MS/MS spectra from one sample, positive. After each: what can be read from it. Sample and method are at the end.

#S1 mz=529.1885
177.0546 [18] [C10H9O3+]  178.0585 [6]  187.1408 [5]
227.0542 [5]  229.0881 [7]  234.9978 [7]
239.1184 [5]  255.0338 [5]  278.1157 [16]
279.1147 [16]  286.0673 [7]  289.0399 [5] [C7H13O12+]
336.1348 [7]  396.9102 [6]  444.1756 [6]
467.1865 [17] [C21H32NaO10+ (loss of CH2O3)]  483.1475 [5] [C20H28NaO12+ (loss of C2H6O)]  487.0555 [6]
508.6578 [5]  526.1787 [15]  527.1793 [11]
529.1912 [100] [C22H34NaO13+ precursor]
Result: Best ion formula, uncertain: C22H34NaO13+. This ion alone may not settle the call. It comes off at 1.6 min.

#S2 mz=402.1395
83.0865 [6] [C6H11+]  87.0258 [5]  97.0274 [8] [C5H5O2+]
136.0391 [36] [C7H6NO2+]  140.9978 [5]  145.0320 [15]
147.0421 [8]  154.0490 [20] [C7H8NO3+]  162.0231 [7]
163.0564 [7]  177.0573 [100]  178.0595 [27]
185.0550 [8]  222.1135 [8] [C12H16NO3+]  259.1087 [13]
280.0818 [10] [C13H14NO6+]  298.0934 [7] [C13H16NO7+]  299.0947 [8] [C10H19O10+]
316.1285 [5]  379.0519 [7]  400.1626 [7]
402.1400 [10] [C17H24NO10+ precursor]
Result: Likely formula C17H23NO10 ([M+H]+, ion C17H24NO10+). This scan alone may not settle the call. It comes off at 1.7 min.
Chance of each structure for C17H23NO10 [M+H]+: CC(C)(OC1OC(COC(=O)c2cc(N)ccc2O)C(O)C(O)C1O)C(=O)O (in silico): 0.12; not listed: 0.88

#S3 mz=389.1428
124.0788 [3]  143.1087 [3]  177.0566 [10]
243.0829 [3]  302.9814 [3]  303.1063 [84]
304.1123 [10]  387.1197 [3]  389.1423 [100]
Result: Likely formula C15H26O10 ([M+Na]+, ion C15H26NaO10+). This scan alone may not settle the call. It comes off at 1.7 min.

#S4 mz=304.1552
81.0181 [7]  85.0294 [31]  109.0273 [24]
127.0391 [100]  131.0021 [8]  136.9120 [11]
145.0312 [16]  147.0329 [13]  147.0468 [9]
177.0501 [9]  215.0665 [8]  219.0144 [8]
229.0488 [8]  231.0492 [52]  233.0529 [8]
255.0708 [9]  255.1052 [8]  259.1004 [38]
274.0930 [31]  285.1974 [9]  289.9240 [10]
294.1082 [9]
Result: Best ion formula, uncertain: C17H22NO4+. This scan alone may not settle the call. It comes off at 1.7 min.

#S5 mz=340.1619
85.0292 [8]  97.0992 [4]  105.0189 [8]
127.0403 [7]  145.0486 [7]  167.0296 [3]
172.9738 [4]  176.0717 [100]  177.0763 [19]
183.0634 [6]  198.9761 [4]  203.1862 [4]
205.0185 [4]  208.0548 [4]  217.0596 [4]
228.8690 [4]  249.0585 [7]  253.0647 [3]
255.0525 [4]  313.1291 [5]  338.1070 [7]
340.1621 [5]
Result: Low-mass fragments fit 85.0292 C4H5O2+. Ranked ion formulas (unconfirmed): C13H26NO9+ (score 0.09, explains 54%). It comes off at 1.8 min.

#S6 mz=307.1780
81.0358 [2]  85.0246 [2]  105.0187 [4] [C4HN4+]
114.1059 [2]  116.9827 [2]  127.0388 [12] [C6H7O3+]
143.1064 [3] [C8H15O2+]  145.0289 [8] [C9H5O2+]  145.0551 [2]
149.0637 [4]  174.1389 [2]  177.0558 [37] [C10H9O3+]
178.0569 [3]  189.0268 [2]  231.0502 [6]
246.0828 [2]  247.1400 [3]  260.0522 [3]
288.1479 [3]  290.1530 [5]  291.0457 [2]
307.1763 [100] [C15H23N4O3+ precursor]
Result: Best ion formula, uncertain: C15H23N4O3+. It comes off at 1.8 min.
Chance of each structure for C15H22N4O3 [M+H]+: Feruloyl agmatine, COc1cc(C=CC(=O)NCCCCNC(=N)N)ccc1O: 0.14; not listed: 0.86

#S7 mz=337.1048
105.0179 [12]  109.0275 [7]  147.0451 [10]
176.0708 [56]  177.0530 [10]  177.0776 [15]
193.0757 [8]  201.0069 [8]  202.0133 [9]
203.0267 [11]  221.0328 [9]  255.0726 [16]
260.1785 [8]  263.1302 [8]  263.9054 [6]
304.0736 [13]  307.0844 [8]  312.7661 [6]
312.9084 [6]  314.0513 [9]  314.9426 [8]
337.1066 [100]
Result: Best ion formula, uncertain: C18H18NaO5+. This scan alone may not settle the call. It comes off at 1.8 min.

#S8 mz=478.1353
147.0915 [4]  202.0514 [3]  205.0663 [4]
237.0758 [3]  251.0721 [11]  252.0706 [3]
257.0751 [5]  258.0334 [5]  269.0771 [4]
269.1057 [3]  272.0591 [5] [C7H14NO10+]  273.0598 [5] [C11H13O8+]
287.0405 [4] [C11H11O9+]  297.0715 [4]  300.0503 [17] [C15H10NO6+]
301.0590 [55]  302.0605 [12]  316.0834 [100] [C16H14NO6+]
316.3135 [4]  317.0862 [23]  420.0532 [3]
478.1340 [23] [C22H24NO11+ precursor]
Result: Best ion formula, uncertain: C22H24NO11+. It comes off at 1.8 min.

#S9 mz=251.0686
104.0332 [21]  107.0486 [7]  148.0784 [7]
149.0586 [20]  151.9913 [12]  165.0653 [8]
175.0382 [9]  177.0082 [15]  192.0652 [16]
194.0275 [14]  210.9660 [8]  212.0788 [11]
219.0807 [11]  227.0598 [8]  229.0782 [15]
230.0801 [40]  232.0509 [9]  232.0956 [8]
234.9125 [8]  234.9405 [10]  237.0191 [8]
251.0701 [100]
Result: Best ion formula, uncertain: C14H12NaO3+. This ion alone may not settle the call. Some main peaks are unassigned, so the spectrum may be mixed. It comes off at 1.8 min.

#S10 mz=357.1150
175.0227 [17]  179.1068 [13] [C11H15O2+]  186.0260 [7]
197.1178 [56] [C11H17O3+]  200.2031 [7]  215.0332 [22] [C12H7O4+]
219.0197 [7]  222.0349 [8]  230.0371 [11]
254.0608 [7]  266.0398 [16]  267.0627 [7]
271.0429 [8]  285.0525 [7]  287.0376 [9] [C9H12NaO9+ (loss of C5H10)]
289.0538 [29] [C9H14NaO9+ (loss of C5H8)]  308.0571 [9]  317.0604 [46]
319.1266 [7]  335.0780 [11]  355.0991 [8]
357.1176 [100] [C14H22NaO9+ precursor]
Result: Likely formula C14H22O9 ([M+Na]+, ion C14H22NaO9+). This scan alone may not settle the call. It comes off at 1.8 min.

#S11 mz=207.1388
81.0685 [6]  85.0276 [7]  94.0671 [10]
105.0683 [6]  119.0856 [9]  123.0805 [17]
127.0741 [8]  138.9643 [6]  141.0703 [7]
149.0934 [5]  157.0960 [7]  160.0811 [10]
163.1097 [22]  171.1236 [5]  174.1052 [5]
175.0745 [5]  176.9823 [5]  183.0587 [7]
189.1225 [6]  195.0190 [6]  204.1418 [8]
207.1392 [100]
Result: Ion formula C13H19O2+; adduct and structure open. This scan alone may not settle the call. It comes off at 1.8 min.

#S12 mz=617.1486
337.0729 [6]  399.0323 [4]  411.0418 [4] [C13H15O15+]
429.0492 [10]  447.0622 [5]  459.0626 [4]
475.1149 [6]  479.0914 [6] [C23H20NaO10+]  497.1038 [10]
509.1084 [7]  513.0675 [4]  527.1214 [7] [C26H23O12+ (loss of CH7NaO3)]
528.1203 [5]  559.1444 [6]  581.1217 [7]
595.1626 [8]  599.1372 [19] [C27H28NaO14+ (loss of H2O)]  600.1385 [5]
614.1409 [17]  614.6426 [13]  615.1404 [5]
617.1478 [100] [C27H30NaO15+ precursor]
Result: Tentatively Vicenin 2, O=c1cc(-c2ccc(O)cc2)oc2c(C3OC(CO)C(O)C(O)C3O)c(O)c(C3OC(CO)C(O)C(O)C3O)c(O)c12 (C27H30O15, [M+Na]+). This scan alone may not settle the call. It comes off at 1.8 min.
Chance of each structure for C27H30O15 [M+Na]+: Vicenin 2, O=c1cc(-c2ccc(O)cc2)oc2c(C3OC(CO)C(O)C(O)C3O)c(O)c(C3OC(CO)C(O)C(O)C3O)c(O)c12: 0.56; not listed: 0.44

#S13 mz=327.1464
85.0292 [9] [C4H5O2+]  109.1012 [12] [C8H13+]  119.0882 [8]
121.0664 [10]  123.1165 [27] [C9H15+]  135.0799 [10] [C9H11O+]
145.1004 [7] [C11H13+]  149.0609 [48] [C9H9O2+]  159.1183 [37]
161.1339 [7]  163.1127 [9] [C11H15O+]  167.0714 [100] [C9H11O3+]
177.1274 [15] [C12H17O+]  187.0265 [7]  187.1120 [23] [C13H15O+]
205.1224 [94] [C13H17O2+]  206.1252 [28]  223.1320 [100] [C13H19O3+]
239.0720 [13] [C15H11O3+ (loss of CH12O4)]  271.1004 [17]  297.1136 [16]
309.1448 [8]
Result: Best ion formula, uncertain: C16H23O7+. It comes off at 1.9 min.

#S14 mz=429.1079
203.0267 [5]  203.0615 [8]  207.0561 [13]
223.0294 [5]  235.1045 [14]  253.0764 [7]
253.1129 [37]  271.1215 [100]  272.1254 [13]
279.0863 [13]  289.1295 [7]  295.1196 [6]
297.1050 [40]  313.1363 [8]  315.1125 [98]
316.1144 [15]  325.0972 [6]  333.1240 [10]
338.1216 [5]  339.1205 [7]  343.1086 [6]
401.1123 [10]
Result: Ranked ion formulas (unconfirmed): C16H21N4O8S+ (score 0.14, explains 100%). It comes off at 1.9 min.

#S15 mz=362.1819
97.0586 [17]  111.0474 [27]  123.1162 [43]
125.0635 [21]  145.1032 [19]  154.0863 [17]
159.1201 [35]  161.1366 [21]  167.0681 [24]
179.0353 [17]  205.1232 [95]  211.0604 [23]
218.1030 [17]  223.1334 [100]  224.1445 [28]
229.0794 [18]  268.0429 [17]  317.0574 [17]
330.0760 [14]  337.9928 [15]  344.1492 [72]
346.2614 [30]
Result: Ion formula C16H28NO8+; adduct and structure open. This scan alone may not settle the call. It comes off at 1.9 min.

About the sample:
Species: Citrus sinensis
Instrument: maXis 4G
Preparation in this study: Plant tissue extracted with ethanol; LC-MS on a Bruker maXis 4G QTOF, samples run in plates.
Hlb disease rating: 1
Genotype: rootstock: Swingle
Material: Leaf
Strain: Hamlin
Study: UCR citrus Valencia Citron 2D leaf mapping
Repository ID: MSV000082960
